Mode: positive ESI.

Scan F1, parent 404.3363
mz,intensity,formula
66.0305,14,
69.0691,35,
79.0536,16,
81.0689,20,
83.0851,92,C6H11+
89.0594,106,
91.0528,21,
93.0693,88,C7H9+
95.0852,174,C7H11+
97.0635,31,
97.1001,16,
107.0852,212,C8H11+
109.1008,140,C8H13+
119.0844,39,
121.1009,167,C9H13+
123.1156,41,
125.0959,56,C8H13O+
133.0855,55,
135.1165,999,C10H15+
136.1199,53,
137.1305,22,
149.1319,147,C11H17+
150.8139,16,
151.0960,136,C6H15O4+
151.1466,22,
153.1272,141,C10H17O+
167.1413,26,
179.0835,15,
191.1794,93,C14H23+
209.1900,54,C14H25O+
253.1611,14,
257.9868,15,
269.1734,72,
327.6584,16,
338.2628,15,
371.9035,14,
Assignment: Tentative composition C22H46NO5+. A better scan would help confirm this. Estimated probability 0.72. It comes off at 16.5 min.

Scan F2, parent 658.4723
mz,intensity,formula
59.0489,479,C3H7O+
69.8825,22,
77.9768,25,
85.0642,39,
99.0792,38,
103.0752,162,C5H11O2+
117.0903,86,C6H13O2+
131.0701,999,C6H11O3+
135.8521,25,
149.0225,27,
252.9517,30,
403.1674,29,
482.9350,31,
487.7061,28,
541.1663,30,
542.1702,109,
561.4215,26,
656.1325,26,
Assignment: Tentative composition C32H68NO12+. The call may need more than this one scan. Estimated probability 0.63. It comes off at 15.6 min.
Candidates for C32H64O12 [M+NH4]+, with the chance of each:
CCCCCCCCCCCC(=O)OCCOCCOCCOCCOCCOCCOCCOCCOCCOCCO: 0.39
other: 0.61

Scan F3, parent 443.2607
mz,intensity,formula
149.0233,22,
329.1932,30,
371.2404,999,C18H36NaO6+ (C3H4O2 lost)
372.2437,125,
401.2149,14,
443.2613,354,precursor
Assignment: Tentative composition C21H40NaO8+. Estimated probability 0.52. It comes off at 16.2 min.
Candidates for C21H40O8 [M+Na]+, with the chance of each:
C=CC(=O)OCCOCCOCCOCCOCCOCCOCCCCCC: 0.16
other: 0.84

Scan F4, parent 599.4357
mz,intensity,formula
50.0587,23,
56.9452,30,
57.0333,67,C3H5O+
58.9116,21,
59.0489,999,C3H7O+
93.9748,23,
99.0803,47,C6H11O+
111.0168,22,
115.0754,62,C6H11O2+
116.9290,24,
117.0908,436,C6H13O2+
149.0229,71,C8H5O3+
149.0954,24,
158.1169,23,
185.0216,22,
199.1327,25,
213.7693,27,
250.1234,24,
306.3026,27,
310.2620,27,
327.7879,25,
332.6776,23,
340.3676,28,
385.4098,23,
406.7901,26,
513.2214,34,
575.0775,28,
Assignment: Likely PPG (10), CC(O)COC(C)COC(C)COC(C)COC(C)COC(C)COC(C)COC(C)COC(C)COC(C)CO (C30H62O11, [M+H]+). Likely class: Organooxygen compounds. Estimated probability 0.70. It comes off at 15.4 min.
Candidates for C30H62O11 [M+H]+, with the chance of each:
PPG (10), CC(O)COC(C)COC(C)COC(C)COC(C)COC(C)COC(C)COC(C)COC(C)COC(C)CO: 0.70
CC(O)COC(C)COC(C)COC(C)COC(C)COCC(C)OCC(C)OCC(C)OCC(C)OCC(C)O: 0.05
other: 0.25

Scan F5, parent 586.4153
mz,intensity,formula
57.0698,19,
59.0489,33,
69.0697,60,C5H9+
71.0849,15,
73.0645,15,
83.0854,49,C6H11+
87.0438,226,C4H7O2+
89.0595,557,C4H9O2+
95.0850,18,
97.1009,92,C7H13+
103.0388,999,C4H7O3+
103.0753,60,C5H11O2+
107.0700,50,C4H11O3+
109.1006,22,
111.1167,115,C8H15+
117.0910,13,
121.0488,13,
121.0855,38,
131.0701,200,C6H11O3+
133.0858,573,C6H13O3+
147.0651,124,C6H11O4+
151.0958,16,
163.0959,42,C7H15O4+
175.0963,80,C8H15O4+
177.1120,102,C8H17O4+
191.0903,26,
195.1234,15,
207.1217,30,
219.1236,15,
235.1164,24,
283.1746,14,
503.3163,52,
504.3180,28,
Assignment: [M+NH4]+ of C28H56O11; a weak lead is CCCCCCCCCCOCCOCCOCCOCCOCCOCCOCCOCCOCC(=O)O or something close to it. Estimated probability 0.58. It comes off at 14.9 min.
Candidates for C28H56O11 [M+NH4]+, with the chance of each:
CCCCCCCCCCOCCOCCOCCOCCOCCOCCOCCOCCOCC(=O)O: 0.58
other: 0.42

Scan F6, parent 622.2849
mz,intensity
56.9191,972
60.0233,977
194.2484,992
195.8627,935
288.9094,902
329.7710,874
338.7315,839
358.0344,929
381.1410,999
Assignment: Tentative composition C31H44NO12+. Another ion of the same compound would help confirm this. It comes off at 17.0 min.

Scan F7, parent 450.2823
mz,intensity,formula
171.0991,103,C7H16NaO3+
214.1048,999,C8H17NNaO4+
215.1082,64,
276.1932,46,C15H27NNaO2+
450.2827,441,precursor
Assignment: Tentative composition C23H41NNaO6+. Estimated probability 0.67. It comes off at 15.7 min.

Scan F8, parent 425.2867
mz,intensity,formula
215.0886,999,C8H16NaO5+
216.0919,46,
217.1041,101,C8H18NaO5+
425.2868,738,precursor
Assignment: Ion C22H42NaO6+, likely [M+Na]+ of C22H42O6; structure open. Estimated probability 0.75. It comes off at 16.5 min.

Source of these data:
Source given for the study: environmental samples
Mass spectrometer: Q Exactive
Study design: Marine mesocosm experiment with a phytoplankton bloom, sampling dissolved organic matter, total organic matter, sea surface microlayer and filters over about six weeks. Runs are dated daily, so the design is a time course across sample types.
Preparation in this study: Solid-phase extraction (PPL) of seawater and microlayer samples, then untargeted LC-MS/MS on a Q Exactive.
Extract: solid-phase extraction (PPL)
Setting: seaspray mesocosm
Material: filter
Study: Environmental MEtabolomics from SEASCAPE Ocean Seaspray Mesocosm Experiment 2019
